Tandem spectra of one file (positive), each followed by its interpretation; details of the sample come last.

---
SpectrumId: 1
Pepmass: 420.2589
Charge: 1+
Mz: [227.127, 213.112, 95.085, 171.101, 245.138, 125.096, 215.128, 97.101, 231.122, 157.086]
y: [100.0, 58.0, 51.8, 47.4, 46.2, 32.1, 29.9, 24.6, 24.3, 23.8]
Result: Ion formula probably C20H38NO8+. Eluted at 605 s.
Peaks:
- 245.138: C12H21O5+
- 231.122: C11H19O5+
- 227.127: C12H19O4+
- 215.128: C11H19O4+
- 213.112: C11H17O4+
- 171.101: C9H15O3+
- 157.086: C8H13O3+
- 125.096: C8H13O+
- 97.101: C7H13+
- 95.085: C7H11+

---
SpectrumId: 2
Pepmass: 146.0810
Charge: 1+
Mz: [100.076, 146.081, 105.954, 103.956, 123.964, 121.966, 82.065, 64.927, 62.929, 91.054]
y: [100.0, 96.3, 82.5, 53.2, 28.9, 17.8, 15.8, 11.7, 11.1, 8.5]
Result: Ion formula probably C6H12NO3+. Eluted at 606 s.

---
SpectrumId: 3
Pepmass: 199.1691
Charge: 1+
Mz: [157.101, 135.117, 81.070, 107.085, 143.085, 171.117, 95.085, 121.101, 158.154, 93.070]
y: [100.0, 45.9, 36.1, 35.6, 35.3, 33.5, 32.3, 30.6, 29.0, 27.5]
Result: Ion formula C12H23O2+; adduct and structure open. (p = 1.00). Eluted at 606 s.
Peaks:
- 135.117: C10H15+ loss of C2H8O2
- 121.101: C9H13+ loss of C3H10O2
- 107.085: C8H11+ loss of C4H12O2
- 95.085: C7H11+
- 93.070: C7H9+
- 81.070: C6H9+

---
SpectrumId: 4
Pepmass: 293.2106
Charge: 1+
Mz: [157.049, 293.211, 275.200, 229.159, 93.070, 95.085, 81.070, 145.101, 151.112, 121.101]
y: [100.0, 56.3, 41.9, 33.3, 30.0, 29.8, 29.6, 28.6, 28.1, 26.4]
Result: Ion formula C18H29O3+; adduct and structure open. (p = 1.00). Eluted at 608 s.
Peaks:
- 293.211: C18H29O3+ (precursor)
- 275.200: C18H27O2+ loss of H2O
- 229.159: C16H21O+ loss of C2H8O2
- 151.112: C10H15O+
- 145.101: C11H13+
- 121.101: C9H13+
- 95.085: C7H11+
- 93.070: C7H9+
- 81.070: C6H9+

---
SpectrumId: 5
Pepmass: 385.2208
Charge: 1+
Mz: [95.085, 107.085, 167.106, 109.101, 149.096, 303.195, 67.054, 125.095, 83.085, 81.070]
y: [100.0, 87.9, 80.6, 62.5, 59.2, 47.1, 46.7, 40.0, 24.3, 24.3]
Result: Ion formula probably C20H33O7+. (p = 0.82). Eluted at 611 s.
Peaks:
- 303.195: C19H27O3+ loss of CH6O4
- 167.106: C10H15O2+
- 149.096: C10H13O+
- 125.095: C8H13O+
- 109.101: C8H13+
- 107.085: C8H11+
- 95.085: C7H11+
- 83.085: C6H11+
- 81.070: C6H9+
- 67.054: C5H7+

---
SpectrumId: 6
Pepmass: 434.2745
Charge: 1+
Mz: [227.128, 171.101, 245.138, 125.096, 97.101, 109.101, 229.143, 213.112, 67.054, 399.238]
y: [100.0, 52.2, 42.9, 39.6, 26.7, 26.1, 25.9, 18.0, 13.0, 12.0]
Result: Ion formula probably C21H40NO8+. Eluted at 612 s.
Peaks:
- 399.238: C21H35O7+ loss of H2O + NH3
- 245.138: C12H21O5+
- 229.143: C12H21O4+
- 227.128: C12H19O4+
- 213.112: C11H17O4+
- 171.101: C9H15O3+
- 125.096: C8H13O+
- 109.101: C8H13+
- 97.101: C7H13+
- 67.054: C5H7+

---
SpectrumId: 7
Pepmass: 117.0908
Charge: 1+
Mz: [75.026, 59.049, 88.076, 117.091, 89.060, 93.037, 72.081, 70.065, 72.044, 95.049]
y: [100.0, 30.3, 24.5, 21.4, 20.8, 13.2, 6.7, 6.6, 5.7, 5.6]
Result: Ion formula probably C6H13O2+. Much of the strong signal is not assigned to this ion. Eluted at 613 s.

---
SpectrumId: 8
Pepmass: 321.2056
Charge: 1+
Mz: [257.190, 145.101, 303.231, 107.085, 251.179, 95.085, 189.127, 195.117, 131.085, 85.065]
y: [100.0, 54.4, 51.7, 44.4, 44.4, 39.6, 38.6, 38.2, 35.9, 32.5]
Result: Likely formula C19H28O4 ([M+H]+, ion C19H29O4+). (p = 0.84). Eluted at 614 s.
Possible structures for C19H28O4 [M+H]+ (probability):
- Oryzalide A, CC1(C)C(=O)OC(O)C2(C)C1CCC13CC(CCC12)C1(C)OC31, p=6%
- 3-HYDROXY-4-(SUCCIN-2-YL)-CARYOLANE delta-LACTONE, CC12CCC3C(CC3(C)C)C3(C1)OC(=O)CC(C(=O)O)C3CC2, p=4%
- other, p=90%
Peaks:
- 257.190: C18H25O+ loss of CH2O2 + H2O
- 189.127: C13H17O+
- 145.101: C11H13+
- 131.085: C10H11+
- 107.085: C8H11+
- 95.085: C7H11+
- 85.065: C5H9O+

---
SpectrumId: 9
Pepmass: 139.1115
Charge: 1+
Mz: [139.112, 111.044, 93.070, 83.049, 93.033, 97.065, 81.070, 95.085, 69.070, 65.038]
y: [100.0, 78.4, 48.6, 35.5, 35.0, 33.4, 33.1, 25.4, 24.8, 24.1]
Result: Ion formula C9H15O+; adduct and structure open. (p = 1.00). Eluted at 615 s.
Peaks:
- 139.112: C9H15O+ (precursor)
- 97.065: C6H9O+ loss of C3H6
- 95.085: C7H11+ loss of C2H4O
- 93.070: C7H9+ loss of C2H6O
- 83.049: C5H7O+ loss of C4H8
- 81.070: C6H9+ loss of C3H6O
- 69.070: C5H9+ loss of C4H6O
- 65.038: C5H5+ loss of C4H10O

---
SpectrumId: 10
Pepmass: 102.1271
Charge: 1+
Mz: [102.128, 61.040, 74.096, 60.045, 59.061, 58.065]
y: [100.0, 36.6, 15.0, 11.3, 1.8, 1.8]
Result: Ion formula C6H16N+; adduct and structure open. Eluted at 615 s.

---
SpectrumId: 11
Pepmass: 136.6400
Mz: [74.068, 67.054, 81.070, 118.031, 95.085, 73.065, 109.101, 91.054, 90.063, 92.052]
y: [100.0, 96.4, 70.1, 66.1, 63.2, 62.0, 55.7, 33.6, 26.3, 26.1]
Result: No confident formula. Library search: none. Eluted at 616 s.

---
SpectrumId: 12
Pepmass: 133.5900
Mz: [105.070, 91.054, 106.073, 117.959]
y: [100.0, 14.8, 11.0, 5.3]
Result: No confident formula. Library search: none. Eluted at 617 s.

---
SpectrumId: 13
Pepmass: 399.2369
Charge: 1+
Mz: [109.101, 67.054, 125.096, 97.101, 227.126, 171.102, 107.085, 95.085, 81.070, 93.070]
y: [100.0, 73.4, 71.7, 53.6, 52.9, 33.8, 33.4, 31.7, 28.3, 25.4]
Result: Candidate ion formulas, none certain: C21H35O7+ 0.82. If C21H35O7+: fragment formulas: 171.102 C9H15O3+, 125.096 C8H13O+, 109.101 C8H13+, 107.085 C8H11+, 97.101 C7H13+, 95.085 C7H11+, 93.070 C7H9+, 81.070 C6H9+, 67.054 C5H7+. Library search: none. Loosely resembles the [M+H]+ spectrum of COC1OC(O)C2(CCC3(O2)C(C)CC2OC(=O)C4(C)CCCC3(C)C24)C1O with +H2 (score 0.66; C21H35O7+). Eluted at 617 s.

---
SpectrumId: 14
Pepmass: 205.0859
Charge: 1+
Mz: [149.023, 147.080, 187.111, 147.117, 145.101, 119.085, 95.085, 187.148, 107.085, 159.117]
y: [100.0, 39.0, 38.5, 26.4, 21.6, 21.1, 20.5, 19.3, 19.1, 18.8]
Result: Ion formula probably C12H13O3+. (p = 0.72). Eluted at 622 s.
Peaks:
- 149.023: C8H5O3+ loss of C4H8
- 147.080: C10H11O+ loss of C2H2O2
- 119.085: C9H11+ loss of C3H2O3
- 107.085: C8H11+ loss of C4H2O3

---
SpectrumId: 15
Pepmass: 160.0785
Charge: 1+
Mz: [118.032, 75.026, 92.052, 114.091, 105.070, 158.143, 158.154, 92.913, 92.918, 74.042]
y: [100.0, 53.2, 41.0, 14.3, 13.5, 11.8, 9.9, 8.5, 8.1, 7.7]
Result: Ion formula probably C7H14NOS+. (p = 0.57). Eluted at 623 s.
Peaks:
- 118.032: C4H8NOS+ loss of C3H6
- 114.091: C6H12NO+ loss of CH2S
- 92.052: C3H10NS+ loss of C4H4O
- 75.026: C3H7S+ loss of C4H7NO

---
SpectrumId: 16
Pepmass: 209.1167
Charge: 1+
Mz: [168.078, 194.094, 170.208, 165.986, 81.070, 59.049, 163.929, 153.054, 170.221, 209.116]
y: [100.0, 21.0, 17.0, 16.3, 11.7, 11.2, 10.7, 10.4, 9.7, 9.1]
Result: Likely formula C12H16O3 ([M+H]+, ion C12H17O3+). (p = 0.87). Eluted at 624 s.
Possible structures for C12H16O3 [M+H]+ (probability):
- Elemicin, C=CCc1cc(OC)c(OC)c(OC)c1, p=38%
- gamma-Asarone, C=CCc1cc(OC)c(OC)cc1OC, p=14%
- 2,4-dimethoxy-3-methyl-6-prop-2-enylphenol, C=CCc1cc(OC)c(C)c(OC)c1O, p=4%
- other, p=44%
Peaks:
- 209.116: C12H17O3+ (precursor)
- 194.094: C11H14O3+•
- 168.078: C9H12O3+•
- 153.054: C8H9O3+ loss of C4H8
- 81.070: C6H9+
- 59.049: C3H7O+

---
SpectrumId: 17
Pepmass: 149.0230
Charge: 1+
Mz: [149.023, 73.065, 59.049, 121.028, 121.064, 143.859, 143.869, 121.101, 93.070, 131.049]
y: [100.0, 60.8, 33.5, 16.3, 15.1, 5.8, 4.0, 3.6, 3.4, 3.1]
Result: Ion formula probably C8H5O3+. A better scan would help confirm this. Eluted at 624 s.

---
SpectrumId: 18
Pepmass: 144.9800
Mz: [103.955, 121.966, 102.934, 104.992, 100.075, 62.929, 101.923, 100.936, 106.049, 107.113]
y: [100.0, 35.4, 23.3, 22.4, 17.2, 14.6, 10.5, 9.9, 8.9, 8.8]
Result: Reads as inorganic or metal-containing ion. (p = 0.80). Eluted at 624 s.

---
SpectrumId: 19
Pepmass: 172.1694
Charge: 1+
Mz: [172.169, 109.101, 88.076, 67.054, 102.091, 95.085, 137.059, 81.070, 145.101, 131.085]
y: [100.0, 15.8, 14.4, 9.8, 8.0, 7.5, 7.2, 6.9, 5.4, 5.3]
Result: Likely formula C10H21NO ([M+H]+, ion C10H22NO+). (p = 0.83). Eluted at 624 s.
Possible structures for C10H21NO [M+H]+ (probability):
- Decanamide, CCCCCCCCCC(N)=O, p=11%
- other, p=89%
Peaks:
- 172.169: C10H22NO+ (precursor)
- 109.101: C8H13+ loss of C2H9NO
- 102.091: C5H12NO+ loss of C5H10
- 95.085: C7H11+ loss of C3H11NO
- 88.076: C4H10NO+ loss of C6H12
- 81.070: C6H9+ loss of C4H13NO
- 67.054: C5H7+

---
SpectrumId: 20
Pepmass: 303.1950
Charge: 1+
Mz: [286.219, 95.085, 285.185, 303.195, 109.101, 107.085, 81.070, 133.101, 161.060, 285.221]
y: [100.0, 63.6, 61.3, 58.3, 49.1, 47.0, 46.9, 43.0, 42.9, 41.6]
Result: Ion formula C19H27O3+; adduct and structure open. (p = 1.00). Eluted at 625 s.
Peaks:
- 303.195: C19H27O3+ (precursor)
- 285.185: C19H25O2+ loss of H2O
- 161.060: C10H9O2+
- 133.101: C10H13+
- 109.101: C8H13+
- 107.085: C8H11+
- 95.085: C7H11+
- 81.070: C6H9+

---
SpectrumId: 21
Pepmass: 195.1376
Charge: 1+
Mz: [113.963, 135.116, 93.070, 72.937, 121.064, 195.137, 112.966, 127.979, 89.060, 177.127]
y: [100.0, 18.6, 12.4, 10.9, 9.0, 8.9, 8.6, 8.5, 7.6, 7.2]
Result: Ion formula C12H19O2+; adduct and structure open. Much of the strong signal is not assigned to this ion. Eluted at 626 s.

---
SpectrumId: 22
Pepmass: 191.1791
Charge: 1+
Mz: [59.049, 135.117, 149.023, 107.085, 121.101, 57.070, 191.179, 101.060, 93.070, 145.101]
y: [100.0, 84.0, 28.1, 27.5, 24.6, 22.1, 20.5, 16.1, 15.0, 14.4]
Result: Ion formula C14H23+; adduct and structure open. Possibly formed in the source. Eluted at 626 s.

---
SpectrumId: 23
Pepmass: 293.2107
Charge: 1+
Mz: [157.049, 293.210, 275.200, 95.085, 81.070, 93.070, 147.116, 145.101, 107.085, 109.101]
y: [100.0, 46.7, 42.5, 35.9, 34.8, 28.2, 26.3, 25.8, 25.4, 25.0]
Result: Ion formula C18H29O3+; adduct and structure open. (p = 1.00). Eluted at 629 s.
Peaks:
- 293.210: C18H29O3+ (precursor)
- 275.200: C18H27O2+ loss of H2O
- 147.116: C11H15+
- 145.101: C11H13+
- 109.101: C8H13+
- 107.085: C8H11+
- 95.085: C7H11+
- 93.070: C7H9+
- 81.070: C6H9+

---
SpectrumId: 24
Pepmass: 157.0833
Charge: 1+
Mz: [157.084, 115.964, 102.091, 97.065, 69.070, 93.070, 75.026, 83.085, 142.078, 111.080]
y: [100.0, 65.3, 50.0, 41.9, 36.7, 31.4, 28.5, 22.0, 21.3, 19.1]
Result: Ion formula probably C6H14NaO3+. The call may need more than this one scan. Eluted at 632 s.

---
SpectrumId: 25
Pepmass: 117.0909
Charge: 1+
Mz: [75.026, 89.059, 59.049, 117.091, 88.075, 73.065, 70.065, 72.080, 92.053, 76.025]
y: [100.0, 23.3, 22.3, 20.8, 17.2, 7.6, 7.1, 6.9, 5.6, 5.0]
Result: Ion formula C6H13O2+; adduct and structure open. Another ion of the same compound would help confirm this. Much of the strong signal is not assigned to this ion. Eluted at 635 s.

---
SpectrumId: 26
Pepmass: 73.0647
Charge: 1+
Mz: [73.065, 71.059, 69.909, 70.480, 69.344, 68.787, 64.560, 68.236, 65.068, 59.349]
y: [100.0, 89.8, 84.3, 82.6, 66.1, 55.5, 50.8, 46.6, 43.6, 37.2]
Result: Likely formula C4H8O ([M+H]+, ion C4H9O+). Eluted at 635 s.

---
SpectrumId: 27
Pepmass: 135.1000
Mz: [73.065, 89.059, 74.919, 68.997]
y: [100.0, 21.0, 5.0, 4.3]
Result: Likely formula C6H14O3 ([M+H]+, ion C6H15O3+). (p = 0.83). Eluted at 636 s.
Possible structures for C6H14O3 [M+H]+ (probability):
- 2-(2-Ethoxyethoxy)ethanol, CCOCCOCCO, p=21%
- other, p=79%
Peaks:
- 89.059: C4H9O2+ loss of C2H6O
- 73.065: C4H9O+ loss of C2H6O2

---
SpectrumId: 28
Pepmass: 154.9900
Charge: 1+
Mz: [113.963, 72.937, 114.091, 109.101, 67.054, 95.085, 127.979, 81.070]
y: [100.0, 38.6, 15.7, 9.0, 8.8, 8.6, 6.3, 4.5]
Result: Likely iron adduct ion: FeC4H7N2O+. (p = 0.96). Eluted at 637 s.

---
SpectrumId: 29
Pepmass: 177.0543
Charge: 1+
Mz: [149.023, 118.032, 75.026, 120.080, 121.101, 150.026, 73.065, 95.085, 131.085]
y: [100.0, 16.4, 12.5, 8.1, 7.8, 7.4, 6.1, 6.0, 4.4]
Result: Tentatively Monoethyl phthalate, CCOC(=O)c1ccccc1C(=O)O (C10H10O4, [M+H-H2O]+). (p = 0.60). Eluted at 638 s.
Possible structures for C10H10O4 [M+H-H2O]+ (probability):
- Monoethyl phthalate, CCOC(=O)c1ccccc1C(=O)O, p=60%
- other, p=40%
Peaks:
- 149.023: C8H5O3+ loss of C2H4

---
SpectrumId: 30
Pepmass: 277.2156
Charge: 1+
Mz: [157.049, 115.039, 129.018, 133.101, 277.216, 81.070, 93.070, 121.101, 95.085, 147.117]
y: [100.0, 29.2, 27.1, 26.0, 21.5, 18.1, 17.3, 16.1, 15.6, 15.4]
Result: Ion formula C18H29O2+; adduct and structure open. (p = 0.98). Eluted at 638 s.
Peaks:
- 277.216: C18H29O2+ (precursor)
- 147.117: C11H15+
- 133.101: C10H13+
- 121.101: C9H13+
- 95.085: C7H11+
- 93.070: C7H9+
- 81.070: C6H9+

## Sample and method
Listed for the study as a whole: Bacteria, Fungi
Acquired on: Q Exactive Plus
Material: wood shavings extract
Extract: 50% methanol soak
Method: reverse phase LC-MS/MS, Q Exactive Plus
Project: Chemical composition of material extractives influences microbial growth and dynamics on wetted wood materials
Keywords: metabolomics, built environment, wood
